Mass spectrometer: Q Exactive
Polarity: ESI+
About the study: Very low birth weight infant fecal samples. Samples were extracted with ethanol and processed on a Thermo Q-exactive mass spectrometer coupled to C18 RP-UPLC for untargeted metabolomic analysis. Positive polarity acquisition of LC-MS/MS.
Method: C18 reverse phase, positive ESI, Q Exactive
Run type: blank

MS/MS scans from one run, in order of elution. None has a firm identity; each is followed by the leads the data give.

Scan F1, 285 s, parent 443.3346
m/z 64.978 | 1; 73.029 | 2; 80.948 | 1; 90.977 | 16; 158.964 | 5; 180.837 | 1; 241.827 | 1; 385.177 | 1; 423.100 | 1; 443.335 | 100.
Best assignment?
Ion formula C23H48NaO6+; adduct and structure open. This ion alone may not settle the call.

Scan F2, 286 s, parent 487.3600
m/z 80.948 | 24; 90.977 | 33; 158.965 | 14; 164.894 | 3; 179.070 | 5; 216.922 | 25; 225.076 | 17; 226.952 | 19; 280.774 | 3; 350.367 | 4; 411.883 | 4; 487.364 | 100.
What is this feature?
Tentative composition C25H52NaO7+. This ion alone may not settle the call.

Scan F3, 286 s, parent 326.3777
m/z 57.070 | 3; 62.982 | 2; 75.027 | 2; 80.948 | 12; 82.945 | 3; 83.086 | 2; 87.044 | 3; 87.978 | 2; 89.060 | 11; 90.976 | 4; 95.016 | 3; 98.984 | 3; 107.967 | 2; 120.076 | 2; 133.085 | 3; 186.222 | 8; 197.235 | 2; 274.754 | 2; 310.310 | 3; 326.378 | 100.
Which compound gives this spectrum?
Tentative composition C22H48N+.

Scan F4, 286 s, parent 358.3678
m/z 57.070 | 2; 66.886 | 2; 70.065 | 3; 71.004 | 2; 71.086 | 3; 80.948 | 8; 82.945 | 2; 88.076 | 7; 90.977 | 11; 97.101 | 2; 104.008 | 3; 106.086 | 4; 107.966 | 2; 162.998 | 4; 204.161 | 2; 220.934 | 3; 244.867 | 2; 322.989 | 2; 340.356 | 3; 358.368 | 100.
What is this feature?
Tentative composition C22H48NO2+.

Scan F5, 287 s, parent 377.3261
m/z 54.922 | 2; 57.070 | 44 (C4H9+); 71.086 | 45 (C5H11+); 80.948 | 6; 85.101 | 29 (C6H13+); 85.879 | 2; 87.088 | 2; 89.060 | 100; 90.063 | 3; 90.977 | 21; 107.070 | 4 (C4H11O3+); 133.086 | 39; 151.097 | 12 (C6H15O4+); 177.113 | 8; 195.123 | 40 (C8H19O5+); 337.104 | 18; 377.321 | 4.
Which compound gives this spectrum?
[M+H]+ of C21H44O5; a weak lead is 2-[2-[2-(2-tridecoxyethoxy)ethoxy]ethoxy]ethanol, CCCCCCCCCCCCCOCCOCCOCCOCCO or something close to it. Class: Organooxygen compounds.
Chance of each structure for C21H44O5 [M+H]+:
- 2-[2-[2-(2-tridecoxyethoxy)ethoxy]ethoxy]ethanol, CCCCCCCCCCCCCOCCOCCOCCOCCO (0.58)
- something else (0.42)

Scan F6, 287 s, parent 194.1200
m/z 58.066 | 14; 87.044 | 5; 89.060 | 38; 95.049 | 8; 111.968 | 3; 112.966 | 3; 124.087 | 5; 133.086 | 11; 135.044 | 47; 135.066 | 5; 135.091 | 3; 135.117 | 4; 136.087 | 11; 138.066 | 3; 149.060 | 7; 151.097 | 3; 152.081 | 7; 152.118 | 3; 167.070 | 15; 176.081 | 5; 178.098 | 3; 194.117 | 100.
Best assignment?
Small ions: 89.060 C4H9O2+, 58.066 C3H8N+. Formula: undetermined. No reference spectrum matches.

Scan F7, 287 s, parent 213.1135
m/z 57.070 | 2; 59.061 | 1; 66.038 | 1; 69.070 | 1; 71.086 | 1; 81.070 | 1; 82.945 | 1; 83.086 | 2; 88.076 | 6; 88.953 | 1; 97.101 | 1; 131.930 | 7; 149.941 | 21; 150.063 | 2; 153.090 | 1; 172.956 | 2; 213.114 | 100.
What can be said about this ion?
Tentative composition C11H17O4+. This scan alone may not settle the call.

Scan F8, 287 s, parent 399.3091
m/z 55.055 | 2 (C4H7+); 57.070 | 14 (C4H9+); 64.978 | 2; 71.086 | 3 (C5H11+); 80.948 | 3; 83.086 | 4 (C6H11+); 90.976 | 3; 101.060 | 2 (C5H9O2+); 101.096 | 8 (C6H13O+); 111.044 | 2 (C6H7O2+); 128.953 | 7; 129.054 | 2 (C6H9O3+); 147.065 | 2 (C6H11O4+); 199.073 | 13; 205.123 | 2; 216.920 | 2; 217.844 | 2; 246.073 | 1; 299.160 | 3; 311.294 | 2 (C20H39O2+); 357.222 | 2; 399.308 | 100 (C21H44NaO5+ (precursor)).
Identity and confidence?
Ion C21H44NaO5+, likely [M+Na]+ of C21H44O5; structure open. Class: Organooxygen compounds. This ion alone may not settle the call.

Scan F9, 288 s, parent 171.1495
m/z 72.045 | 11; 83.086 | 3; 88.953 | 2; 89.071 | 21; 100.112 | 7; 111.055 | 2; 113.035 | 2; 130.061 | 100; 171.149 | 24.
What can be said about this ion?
Ion C9H19N2O+, likely [M+H]+ of C9H18N2O; structure open. Much of the strong signal is not assigned to this ion.

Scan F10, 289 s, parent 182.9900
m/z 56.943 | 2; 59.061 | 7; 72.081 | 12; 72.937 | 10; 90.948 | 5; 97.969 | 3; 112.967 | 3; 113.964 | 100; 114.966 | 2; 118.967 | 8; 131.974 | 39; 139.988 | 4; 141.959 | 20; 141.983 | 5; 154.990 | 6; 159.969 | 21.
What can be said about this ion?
Likely inorganic or metal-containing ion.

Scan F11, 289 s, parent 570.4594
m/z 57.070 | 23 (C4H9+); 59.050 | 2; 63.038 | 2; 64.978 | 2; 71.086 | 21 (C5H11+); 73.029 | 5 (C3H5O2+); 73.065 | 3; 85.101 | 13 (C6H13+); 87.044 | 5 (C4H7O2+); 89.060 | 100 (C4H9O2+); 90.063 | 3; 90.977 | 3; 99.117 | 2; 133.086 | 65 (C6H13O3+); 162.998 | 3; 177.112 | 19 (C8H17O4+); 308.149 | 3; 371.228 | 12 (C16H35O9+); 447.350 | 2; 464.131 | 2; 495.981 | 2; 504.499 | 2.
What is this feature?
[M+NH4]+ of C29H60O9; a weak lead is CCCCCCCCCCCCCOCCOCCOCCOCCOCCOCCOCCOCCO or something close to it. Class: Organooxygen compounds.
Chance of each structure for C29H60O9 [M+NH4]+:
- CCCCCCCCCCCCCOCCOCCOCCOCCOCCOCCOCCOCCO (0.54)
- CC(C)CCCCCCCCCCOCCOCCOCCOCCOCCOCCOCCOCCO (0.05)
- CCCCCCCCCCCC(C)OCCOCCOCCOCCOCCOCCOCCOCCO (0.04)
- something else (0.37)

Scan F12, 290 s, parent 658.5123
m/z 57.070 | 28 (C4H9+); 64.978 | 5; 71.086 | 17 (C5H11+); 73.029 | 11 (C3H5O2+); 73.065 | 5 (C4H9O+); 85.101 | 12 (C6H13+); 87.044 | 7 (C4H7O2+); 89.060 | 100 (C4H9O2+); 133.086 | 54 (C6H13O3+); 177.112 | 16 (C8H17O4+); 221.138 | 3; 306.175 | 3; 471.574 | 3; 553.605 | 3.
Which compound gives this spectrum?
[M+NH4]+ of C33H68O11; a weak lead is C13-Alcohol-10-ethoxylate, CCCCCCCCCCCCCOCCOCCOCCOCCOCCOCCOCCOCCOCCOCCO or something close to it. Class: Organooxygen compounds.
Chance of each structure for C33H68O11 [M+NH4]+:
- C13-Alcohol-10-ethoxylate, CCCCCCCCCCCCCOCCOCCOCCOCCOCCOCCOCCOCCOCCOCCO (0.52)
- CC(C)CCCCCCCCCCOCCOCCOCCOCCOCCOCCOCCOCCOCCOCCO (0.05)
- something else (0.43)

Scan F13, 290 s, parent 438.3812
m/z 57.070 | 15 (C4H9+); 71.086 | 16 (C5H11+); 73.029 | 2; 85.101 | 10 (C6H13+); 89.060 | 100; 90.063 | 3; 90.977 | 2; 99.117 | 2; 107.071 | 3; 133.086 | 66; 134.089 | 4; 151.096 | 5 (C6H15O4+); 177.112 | 11; 195.123 | 4 (C8H19O5+); 239.149 | 58 (C10H23O6+); 240.152 | 7; 421.352 | 10 (C23H49O6+); 422.354 | 3.
What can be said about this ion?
Ion C23H52NO6+, likely [M+NH4]+ of C23H48O6; structure open. Class: Organooxygen compounds.
Chance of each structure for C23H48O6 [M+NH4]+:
- 2-[2-[2-[2-(2-tridecoxyethoxy)ethoxy]ethoxy]ethoxy]ethanol, CCCCCCCCCCCCCOCCOCCOCCOCCOCCO (0.13)
- CCCCCCCCCCCC(C)OCCOCCOCCOCCOCCO (in silico) (0.08)
- CCCCCCCC(CCCCC)OCCOCCOCCOCCOCCO (0.03)
- something else (0.76)

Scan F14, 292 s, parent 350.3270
m/z 57.070 | 18 (C4H9+); 71.086 | 20 (C5H11+); 73.029 | 40 (C3H5O2+); 85.101 | 13 (C6H13+); 89.060 | 82; 90.063 | 3; 107.071 | 5 (C4H11O3+); 133.086 | 14; 151.097 | 100 (C6H15O4+); 152.100 | 5; 179.091 | 6; 333.300 | 3.
Best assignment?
[M+NH4]+ of C19H40O4; a weak lead is 2-[2-(2-tridecoxyethoxy)ethoxy]ethanol, CCCCCCCCCCCCCOCCOCCOCCO or something close to it. Class: Organooxygen compounds.
Chance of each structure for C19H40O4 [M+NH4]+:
- 2-[2-(2-tridecoxyethoxy)ethoxy]ethanol, CCCCCCCCCCCCCOCCOCCOCCO (0.64)
- 2-[2-[2-(11-methyldodecoxy)ethoxy]ethoxy]ethanol, CC(C)CCCCCCCCCCOCCOCCOCCO (0.03)
- something else (0.33)

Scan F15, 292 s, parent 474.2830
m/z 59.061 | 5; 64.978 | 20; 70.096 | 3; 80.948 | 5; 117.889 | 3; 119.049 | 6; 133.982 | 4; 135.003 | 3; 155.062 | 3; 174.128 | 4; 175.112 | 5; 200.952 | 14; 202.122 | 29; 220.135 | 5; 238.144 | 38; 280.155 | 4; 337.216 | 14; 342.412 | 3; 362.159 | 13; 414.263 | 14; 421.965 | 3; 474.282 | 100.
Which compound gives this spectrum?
Mass differences fit C2H4O2 to 414.263. Small ions: 174.128 C12H16N+, 59.061 C2H7N2+. Formula: undetermined. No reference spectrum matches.

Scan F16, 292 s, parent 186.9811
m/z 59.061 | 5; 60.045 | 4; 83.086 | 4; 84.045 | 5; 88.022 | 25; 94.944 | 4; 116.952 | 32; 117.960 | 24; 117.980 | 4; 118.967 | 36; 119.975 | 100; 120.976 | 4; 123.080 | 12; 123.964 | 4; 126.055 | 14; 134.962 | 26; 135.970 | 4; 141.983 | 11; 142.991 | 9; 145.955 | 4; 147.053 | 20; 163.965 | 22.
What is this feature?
Likely inorganic or metal-containing ion.

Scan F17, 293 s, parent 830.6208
m/z 57.034 | 100 (C3H5O+); 59.050 | 30 (C3H7O+); 81.070 | 6 (C6H9+); 90.976 | 3; 99.080 | 21 (C6H11O+); 101.097 | 4 (C6H13O+); 115.075 | 16 (C6H11O2+); 117.091 | 5 (C6H13O2+); 157.122 | 46 (C9H17O2+); 184.074 | 24 (C9H12O4+•); 215.165 | 4; 389.722 | 2; 427.661 | 3; 447.350 | 3; 594.869 | 3.
Identity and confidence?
Ion C42H88NO14+, likely [M+NH4]+ of C42H84O14; structure open.
Chance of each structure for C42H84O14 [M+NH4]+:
- C=CCOC(C)COC(C)COC(C)COC(C)COC(C)COC(C)COC(C)COC(C)COC(C)COC(C)COC(C)COC(C)COC(C)CO (in silico) (0.15)
- C=CCOCC(C)OCC(C)OCC(C)OCC(C)OCC(C)OCC(C)OCC(C)OCC(C)OCC(C)OCC(C)OCC(C)OCC(C)OCC(C)O (in silico) (0.06)
- something else (0.79)

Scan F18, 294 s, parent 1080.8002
m/z 57.034 | 14 (C3H5O+); 59.050 | 100 (C3H7O+); 64.978 | 3; 78.108 | 2; 99.081 | 4 (C6H11O+); 101.096 | 3; 115.076 | 9 (C6H11O2+); 117.091 | 35 (C6H13O2+); 121.029 | 2; 175.133 | 14 (C9H19O3+); 205.844 | 3; 233.176 | 3; 248.118 | 2.
Best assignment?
[M+NH4]+ of C54H110O19; best candidate, uncertain: CC(O)COC(C)COC(C)COC(C)COC(C)COC(C)COC(C)COC(C)COC(C)COC(C)COC(C)COC(C)COC(C)COC(C)COC(C)COC(C)COC(C)COC(C)CO. Class: Organooxygen compounds.
Chance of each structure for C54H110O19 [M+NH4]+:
- CC(O)COC(C)COC(C)COC(C)COC(C)COC(C)COC(C)COC(C)COC(C)COC(C)COC(C)COC(C)COC(C)COC(C)COC(C)COC(C)COC(C)COC(C)CO (0.56)
- something else (0.44)

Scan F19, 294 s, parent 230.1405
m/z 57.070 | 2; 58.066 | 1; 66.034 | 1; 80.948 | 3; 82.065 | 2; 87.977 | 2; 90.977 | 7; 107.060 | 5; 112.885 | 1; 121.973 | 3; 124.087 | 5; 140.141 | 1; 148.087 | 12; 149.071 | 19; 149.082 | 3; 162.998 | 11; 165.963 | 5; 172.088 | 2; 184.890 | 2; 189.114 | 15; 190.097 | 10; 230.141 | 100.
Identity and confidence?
Tentative composition C12H16N5+.

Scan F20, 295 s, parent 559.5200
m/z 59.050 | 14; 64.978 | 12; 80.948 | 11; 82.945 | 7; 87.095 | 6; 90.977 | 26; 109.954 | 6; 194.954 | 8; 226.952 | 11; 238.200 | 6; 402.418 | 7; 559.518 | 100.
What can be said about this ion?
Likely inorganic or metal-containing ion.

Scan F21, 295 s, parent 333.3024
m/z 57.070 | 15 (C4H9+); 58.066 | 9; 71.086 | 17 (C5H11+); 80.948 | 7; 85.101 | 10 (C6H13+); 89.060 | 51; 91.054 | 23 (C7H7+); 105.034 | 8; 128.954 | 3; 133.086 | 8; 149.060 | 100; 150.063 | 14; 151.097 | 17 (C6H15O4+); 240.269 | 10.
Identity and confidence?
Ion C19H41O4+, likely [M+H]+ of C19H40O4; structure open. Class: Organooxygen compounds.
Chance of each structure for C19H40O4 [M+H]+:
- 2-[2-(2-tridecoxyethoxy)ethoxy]ethanol, CCCCCCCCCCCCCOCCOCCOCCO (0.37)
- 2-[2-[2-(11-methyldodecoxy)ethoxy]ethoxy]ethanol, CC(C)CCCCCCCCCCOCCOCCOCCO (0.03)
- something else (0.60)

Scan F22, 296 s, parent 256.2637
m/z 55.055 | 1 (C4H7+); 57.070 | 4 (C4H9+); 69.070 | 1 (C5H9+); 71.050 | 1 (C4H7O+); 71.086 | 2 (C5H11+); 74.060 | 3 (C3H8NO+); 80.948 | 1; 83.086 | 1 (C6H11+); 85.101 | 1 (C6H13+); 88.076 | 10 (C4H10NO+); 89.060 | 2; 95.085 | 1 (C7H11+); 97.101 | 1 (C7H13+); 102.091 | 6 (C5H12NO+); 109.101 | 1 (C8H13+); 116.107 | 2 (C6H14NO+); 120.988 | 1; 130.123 | 1 (C7H16NO+); 133.086 | 2; 195.138 | 1; 239.149 | 2; 256.263 | 100 (C16H34NO+ (precursor)).
Identity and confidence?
Likely Palmitamide, CCCCCCCCCCCCCCCC(N)=O or a close isomer (C16H33NO, [M+H]+).
Chance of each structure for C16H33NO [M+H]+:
- Palmitamide, CCCCCCCCCCCCCCCC(N)=O (0.86)
- something else (0.14)
